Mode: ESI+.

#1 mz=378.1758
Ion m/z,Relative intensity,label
121.101,185,C9H13+
167.107,999,C10H15O2+
185.117,187,C10H17O3+
203.070,351,C12H11O3+
203.105,182,C13H15O2+
217.126,328,
243.088,104,C11H15O6+
314.232,199,
319.157,333,
332.071,137,
334.053,116,
343.137,167,C16H23O8+ loss of H2O + NH3
360.184,427,
361.162,334,
Call: Ion formula probably C16H28NO9+. Energy setting: 35.

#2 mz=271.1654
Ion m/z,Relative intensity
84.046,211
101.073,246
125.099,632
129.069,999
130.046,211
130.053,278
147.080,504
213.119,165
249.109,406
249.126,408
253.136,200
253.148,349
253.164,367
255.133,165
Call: Ion formula probably C13H23N2O4+. Some main peaks are unassigned, so the spectrum may be mixed. Energy setting: 35.

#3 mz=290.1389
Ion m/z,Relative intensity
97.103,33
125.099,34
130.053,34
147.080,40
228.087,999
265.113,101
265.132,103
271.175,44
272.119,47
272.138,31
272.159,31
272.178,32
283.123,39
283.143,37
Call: Ion formula probably C16H20NO4+. A better scan would help confirm this. Some main peaks are unassigned, so the spectrum may be mixed. Energy setting: 35.
